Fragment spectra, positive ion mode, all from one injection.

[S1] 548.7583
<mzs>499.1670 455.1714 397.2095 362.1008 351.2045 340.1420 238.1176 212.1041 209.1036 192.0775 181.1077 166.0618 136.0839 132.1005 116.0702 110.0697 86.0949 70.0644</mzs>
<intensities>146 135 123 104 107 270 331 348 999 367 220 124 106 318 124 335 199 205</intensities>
Fragments with one fitting formula: 116.0702 C5H10NO2+, 86.0949 C5H12N+, 70.0644 C4H8N+. Often a marker: 86.0949 (leucine or isoleucine immonium), 70.0644 (proline immonium); isomers are possible. Formula: undetermined. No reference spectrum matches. Observed at 3.3 min.

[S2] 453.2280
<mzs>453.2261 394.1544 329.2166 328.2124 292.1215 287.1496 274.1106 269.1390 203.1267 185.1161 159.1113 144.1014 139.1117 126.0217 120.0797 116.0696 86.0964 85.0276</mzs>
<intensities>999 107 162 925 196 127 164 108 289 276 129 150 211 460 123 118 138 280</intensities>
C19H37N2O8S+; most likely C19H36N2O8S as [M+H]+. No structure assigned. Confidence 0.87. Observed at 3.0 min.
Ranked candidates for C19H36N2O8S [M+H]+: C[N+](C)(C)CC(CC(=O)[O-])OC(=O)CCCCCCCCC(=O)NCCS(=O)(=O)O (in silico) (0.21); none of these (0.79)
Assigned peaks: m/z 85.0276 C4H5O2+; m/z 86.0964 C5H12N+; m/z 116.0696 C5H10NO2+; m/z 120.0797 C8H10N+; m/z 126.0217 C2H8NO3S+; m/z 139.1117 C9H15O+; m/z 144.1014 C7H14NO2+; m/z 159.1113 C7H15N2O2+; m/z 185.1161 C10H17O3+; m/z 203.1267 C10H19O4+; m/z 274.1106 C12H20NO4S+; m/z 292.1215 C12H22NO5S+; m/z 328.2124 C17H30NO5+; m/z 394.1544 C16H28NO8S+ loss of C3H9N; m/z 453.2261 C19H37N2O8S+ (precursor)

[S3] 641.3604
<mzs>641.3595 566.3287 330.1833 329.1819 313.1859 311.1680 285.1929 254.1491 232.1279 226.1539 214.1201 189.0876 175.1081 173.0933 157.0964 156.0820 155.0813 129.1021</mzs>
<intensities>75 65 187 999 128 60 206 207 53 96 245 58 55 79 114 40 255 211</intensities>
[M+H]+ of C28H48N8O9; a weak lead is CC(C)C(NC(=O)CN)C(=O)NCC(=O)NC(C(=O)N1CCCC1C(=O)NCC(=O)NC(C(=O)NCC(=O)O)C(C)C)C(C)C or something close to it. Confidence 0.59. Observed at 3.0 min.
Ranked candidates for C28H48N8O9 [M+H]+: CC(C)C(NC(=O)CN)C(=O)NCC(=O)NC(C(=O)N1CCCC1C(=O)NCC(=O)NC(C(=O)NCC(=O)O)C(C)C)C(C)C (0.59); none of these (0.41)
Assigned peaks: m/z 129.1021 C6H13N2O+; m/z 155.0813 C7H11N2O2+; m/z 173.0933 C7H13N2O3+; m/z 175.1081 C7H15N2O3+; m/z 214.1201 C9H16N3O3+; m/z 232.1279 C9H18N3O4+; m/z 285.1929 C13H25N4O3+; m/z 566.3287 C26H44N7O7+ loss of C2H5NO2; m/z 641.3595 C28H49N8O9+ (precursor)

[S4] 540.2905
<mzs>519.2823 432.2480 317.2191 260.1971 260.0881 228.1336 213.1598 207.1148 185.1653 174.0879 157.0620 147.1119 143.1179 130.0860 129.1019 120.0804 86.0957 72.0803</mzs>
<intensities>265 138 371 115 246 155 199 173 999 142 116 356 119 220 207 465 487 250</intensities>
Fragments with one fitting formula: 86.0957 C5H12N+, 72.0803 C4H10N+. Often a marker: 86.0957 (leucine or isoleucine immonium); isomers are possible. Formula: undetermined. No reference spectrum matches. Observed at 3.1 min.

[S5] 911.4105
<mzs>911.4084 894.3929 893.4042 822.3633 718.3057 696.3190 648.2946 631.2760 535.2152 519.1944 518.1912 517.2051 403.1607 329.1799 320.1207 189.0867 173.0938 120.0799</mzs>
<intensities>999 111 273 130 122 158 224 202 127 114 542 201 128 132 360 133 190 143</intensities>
Best ion formula, uncertain: C38H59N10O16+. Confidence 0.69. Observed at 3.1 min.
Assigned peaks: m/z 120.0799 C8H10N+; m/z 173.0938 C7H13N2O3+; m/z 822.3633 C35H52N9O14+ loss of C3H7NO2; m/z 893.4042 C38H57N10O15+ loss of H2O; m/z 894.3929 C38H56N9O16+ loss of NH3; m/z 911.4084 C38H59N10O16+ (precursor)

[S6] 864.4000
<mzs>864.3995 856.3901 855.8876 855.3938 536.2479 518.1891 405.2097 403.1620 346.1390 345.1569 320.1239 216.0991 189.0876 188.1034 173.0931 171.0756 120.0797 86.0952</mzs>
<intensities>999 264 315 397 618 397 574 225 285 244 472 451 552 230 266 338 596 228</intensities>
Fragments with one fitting formula: 86.0952 C5H12N+. Often a marker: 86.0952 (leucine or isoleucine immonium); isomers are possible. Formula: undetermined. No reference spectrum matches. Observed at 3.4 min.

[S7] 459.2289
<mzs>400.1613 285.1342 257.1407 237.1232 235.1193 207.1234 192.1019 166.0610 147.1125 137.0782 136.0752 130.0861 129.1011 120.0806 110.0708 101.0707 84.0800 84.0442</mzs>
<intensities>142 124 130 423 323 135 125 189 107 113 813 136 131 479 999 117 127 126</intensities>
Best ion formula, uncertain: C23H31N4O6+. This ion alone may not settle the call. Confidence 0.72. Observed at 3.3 min.
Assigned peaks: m/z 84.0442 C4H6NO+; m/z 84.0800 C5H10N+; m/z 101.0707 C4H9N2O+; m/z 110.0708 C5H8N3+; m/z 120.0806 C8H10N+; m/z 129.1011 C6H13N2O+; m/z 130.0861 C6H12NO2+; m/z 136.0752 C8H10NO+; m/z 147.1125 C6H15N2O2+; m/z 166.0610 C7H8N3O2+; m/z 192.1019 C11H14NO2+; m/z 237.1232 C12H17N2O3+

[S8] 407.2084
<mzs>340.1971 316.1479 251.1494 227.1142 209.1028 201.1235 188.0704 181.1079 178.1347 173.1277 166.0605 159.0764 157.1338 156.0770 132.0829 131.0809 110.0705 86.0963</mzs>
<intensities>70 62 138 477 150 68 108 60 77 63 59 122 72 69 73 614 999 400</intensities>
Fragments with one fitting formula: 86.0963 C5H12N+. Often a marker: 86.0963 (leucine or isoleucine immonium); isomers are possible. Tentative formulas, best first: C23H27N4O3+ (93% of fragment height). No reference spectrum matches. Observed at 3.0 min.

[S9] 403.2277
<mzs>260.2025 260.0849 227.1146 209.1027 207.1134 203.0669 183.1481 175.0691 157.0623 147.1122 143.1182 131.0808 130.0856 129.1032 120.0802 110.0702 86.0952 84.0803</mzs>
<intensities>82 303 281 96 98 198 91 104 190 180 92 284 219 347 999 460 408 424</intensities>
Fragments with one fitting formula: 86.0952 C5H12N+, 84.0803 C5H10N+. Often a marker: 86.0952 (leucine or isoleucine immonium), 84.0803 (lysine or pipecolate immonium); isomers are possible. Formula: undetermined. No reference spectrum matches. Observed at 3.0 min.

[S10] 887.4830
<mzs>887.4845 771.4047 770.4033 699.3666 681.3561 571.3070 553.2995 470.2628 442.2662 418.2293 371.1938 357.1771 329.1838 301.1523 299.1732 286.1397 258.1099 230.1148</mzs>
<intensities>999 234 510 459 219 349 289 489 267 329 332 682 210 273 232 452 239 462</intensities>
Best ion formula, uncertain: C38H67N10O14+. Confidence 0.69. Observed at 3.2 min.

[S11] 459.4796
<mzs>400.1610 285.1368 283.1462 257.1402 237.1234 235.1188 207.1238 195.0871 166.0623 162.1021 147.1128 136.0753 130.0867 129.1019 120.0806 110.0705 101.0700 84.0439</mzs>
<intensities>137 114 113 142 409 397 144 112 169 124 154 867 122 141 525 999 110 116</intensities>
Fragments with one fitting formula: 101.0700 C4H9N2O+. Formula: undetermined. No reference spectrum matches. Observed at 3.4 min.

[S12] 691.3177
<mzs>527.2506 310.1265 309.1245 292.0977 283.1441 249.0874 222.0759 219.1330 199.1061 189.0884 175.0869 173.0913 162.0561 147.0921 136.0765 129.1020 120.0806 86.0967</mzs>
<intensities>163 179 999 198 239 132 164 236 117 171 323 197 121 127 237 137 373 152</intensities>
Best ion formula, uncertain: C33H47N4O12+. This scan alone may not settle the call. Confidence 0.68. Observed at 3.1 min.
Assigned peaks: m/z 86.0967 C5H12N+; m/z 120.0806 C8H10N+; m/z 129.1020 C6H13N2O+; m/z 136.0765 C8H10NO+; m/z 147.0921 C9H11N2+; m/z 162.0561 C9H8NO2+; m/z 173.0913 C7H13N2O3+; m/z 175.0869 C10H11N2O+; m/z 189.0884 C7H13N2O4+; m/z 219.1330 C9H19N2O4+; m/z 222.0759 C11H12NO4+; m/z 249.0874 C12H13N2O4+; m/z 283.1441 C17H19N2O2+

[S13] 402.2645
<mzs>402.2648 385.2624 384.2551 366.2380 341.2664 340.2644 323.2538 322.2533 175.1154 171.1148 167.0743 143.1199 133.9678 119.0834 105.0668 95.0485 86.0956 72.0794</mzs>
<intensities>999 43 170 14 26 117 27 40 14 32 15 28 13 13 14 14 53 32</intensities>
Best ion formula, uncertain: C24H36NO4+. Confidence 0.74. Observed at 3.5 min.
Ranked candidates for C24H35NO4 [M+H]+: Aspochalasin J, CC1=CC2C=C(C)C(C)C3C(CC(C)C)NC(=O)C23OC(=O)C=CC(O)CCC1 (0.27); Amiaspochalasin B, CC1=CC2C3C(C)=CCCC(O)CC3C(=O)OC23C(=O)NC(CC(C)C)C3C1C (0.11); CC1=CC2C=C(C)C(C)C3C(CC(C)C)NC(=O)C23OC(=O)C=CCC(O)CC1 (0.09); Amiaspochalasin A, CC1=CC2C=CCC(C)C(O)C=CCC(=O)OC23C(=O)NC(CC(C)C)C3C1C (0.07); Aspochalasin D, CC1=CC2C=C(C)C(C)C3C(CC(C)C)N=C(O)C23C(=O)C=CC(O)C(O)CC1 (0.06); none of these (0.40)
Assigned peaks: m/z 72.0794 C4H10N+; m/z 86.0956 C5H12N+; m/z 95.0485 C6H7O+; m/z 322.2533 C23H32N+ loss of CH4O4; m/z 340.2644 C23H34NO+ loss of CH2O3; m/z 384.2551 C24H34NO3+ loss of H2O; m/z 402.2648 C24H36NO4+ (precursor)

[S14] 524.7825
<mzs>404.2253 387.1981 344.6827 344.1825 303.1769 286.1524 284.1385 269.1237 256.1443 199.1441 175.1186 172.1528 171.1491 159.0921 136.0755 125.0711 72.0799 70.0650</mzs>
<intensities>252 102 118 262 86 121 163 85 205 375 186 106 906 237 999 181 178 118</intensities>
Fragments with one fitting formula: 72.0799 C4H10N+, 70.0650 C4H8N+. Formula: undetermined. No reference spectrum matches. Observed at 3.3 min.

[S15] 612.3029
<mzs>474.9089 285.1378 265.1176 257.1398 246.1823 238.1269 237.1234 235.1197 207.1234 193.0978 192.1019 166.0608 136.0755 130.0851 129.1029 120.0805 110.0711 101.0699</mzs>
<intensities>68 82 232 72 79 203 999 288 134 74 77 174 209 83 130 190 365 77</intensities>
Fragments with one fitting formula: 101.0699 C4H9N2O+. Formula: undetermined. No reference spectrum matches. Observed at 3.3 min.

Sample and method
Organism or sample type: Acinonyx jubatus
MS platform: maXis
Study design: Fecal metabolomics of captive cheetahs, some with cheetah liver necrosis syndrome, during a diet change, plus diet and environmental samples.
This injection: material: feces; health: healthy
Study: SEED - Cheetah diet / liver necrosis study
